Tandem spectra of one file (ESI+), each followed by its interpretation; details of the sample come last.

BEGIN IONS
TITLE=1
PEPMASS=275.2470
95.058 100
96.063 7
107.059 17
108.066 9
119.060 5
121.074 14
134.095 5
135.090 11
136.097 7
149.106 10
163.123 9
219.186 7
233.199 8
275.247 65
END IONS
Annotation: Ion formula probably C18H31N2+. The call may need more than this one scan. Eluted at 12.8 min.
Fragment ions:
275.247 = C18H31N2+ precursor
233.199 = C15H25N2+ (loss of C3H6)
219.186 = C14H23N2+ (loss of C4H8)
163.123 = C10H15N2+ (loss of C8H16)
149.106 = C9H13N2+ (loss of C9H18)
135.090 = C8H11N2+ (loss of C10H20)
134.095 = C9H12N+ (loss of C9H19N)
121.074 = C7H9N2+ (loss of C11H22)
119.060 = C7H7N2+ (loss of C11H24)
107.059 = C6H7N2+ (loss of C12H24)
95.058 = C5H7N2+ (loss of C13H24)

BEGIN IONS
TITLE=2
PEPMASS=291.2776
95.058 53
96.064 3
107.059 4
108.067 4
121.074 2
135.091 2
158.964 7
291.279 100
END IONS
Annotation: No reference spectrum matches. Ranked ion formulas (unconfirmed): C19H35N2+ (score 0.81, explains 63%). Top candidate: [M+H]+ of C19H34N2. If C19H35N2+: main product ions: 135.091 C8H11N2+, 121.074 C7H9N2+, 107.059 C6H7N2+, 95.058 C5H7N2+. Eluted at 14.4 min.

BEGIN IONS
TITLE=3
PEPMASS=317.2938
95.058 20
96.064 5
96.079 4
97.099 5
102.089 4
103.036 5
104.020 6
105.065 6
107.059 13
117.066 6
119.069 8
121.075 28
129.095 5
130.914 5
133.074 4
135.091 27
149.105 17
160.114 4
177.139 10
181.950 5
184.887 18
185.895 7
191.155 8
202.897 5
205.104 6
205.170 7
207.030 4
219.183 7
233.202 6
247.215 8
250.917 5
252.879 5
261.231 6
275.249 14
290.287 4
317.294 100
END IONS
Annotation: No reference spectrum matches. Ranked ion formulas (unconfirmed): C21H37N2+ (score 0.31, explains 56%). Losses from the precursor: C4H8 to 261.231. By mass alone: 97.099 C7H13+. Eluted at 14.5 min.

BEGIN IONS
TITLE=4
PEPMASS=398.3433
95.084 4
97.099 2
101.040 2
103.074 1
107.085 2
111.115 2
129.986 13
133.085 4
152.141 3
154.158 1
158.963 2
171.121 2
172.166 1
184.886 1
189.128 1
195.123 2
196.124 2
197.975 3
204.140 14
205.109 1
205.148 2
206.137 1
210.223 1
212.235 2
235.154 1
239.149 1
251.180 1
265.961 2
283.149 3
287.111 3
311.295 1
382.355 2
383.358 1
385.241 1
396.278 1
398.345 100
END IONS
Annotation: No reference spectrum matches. No confident formula. By mass alone: 154.158 C10H20N+, 111.115 C8H15+, 107.085 C8H11+, 97.099 C7H13+. Eluted at 14.5 min.

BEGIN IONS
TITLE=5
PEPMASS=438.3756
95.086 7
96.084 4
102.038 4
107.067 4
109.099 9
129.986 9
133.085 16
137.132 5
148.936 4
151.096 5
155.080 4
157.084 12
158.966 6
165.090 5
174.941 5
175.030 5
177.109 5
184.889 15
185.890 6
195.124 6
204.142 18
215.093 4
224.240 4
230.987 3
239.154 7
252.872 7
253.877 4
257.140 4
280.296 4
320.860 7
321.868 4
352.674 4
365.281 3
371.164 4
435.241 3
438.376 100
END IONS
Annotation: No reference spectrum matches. No confident formula. By mass alone: 137.132 C10H17+, 95.086 C7H11+. Eluted at 15.0 min.

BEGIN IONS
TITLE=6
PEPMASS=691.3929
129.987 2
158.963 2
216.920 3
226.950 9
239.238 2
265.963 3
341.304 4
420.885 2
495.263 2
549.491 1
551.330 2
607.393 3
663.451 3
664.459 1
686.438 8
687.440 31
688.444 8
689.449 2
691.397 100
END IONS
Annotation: Ion formula probably C40H60KO7+. Another ion of the same compound would help confirm this. Eluted at 15.0 min.

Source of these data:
Species: Xenorhabdus
Mass spectrometer: impact
Study design: UPLC-HRMS screen of 30 entomopathogenic bacterial strains of the genera Xenorhabdus and Photorhabdus. Culture extracts of each strain were measured alongside blanks and medium controls to compare their metabolite profiles.
Preparation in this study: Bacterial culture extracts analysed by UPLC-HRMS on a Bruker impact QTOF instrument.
Data set: Xenorhabdus Photorhabdus GoetheUni
Accession: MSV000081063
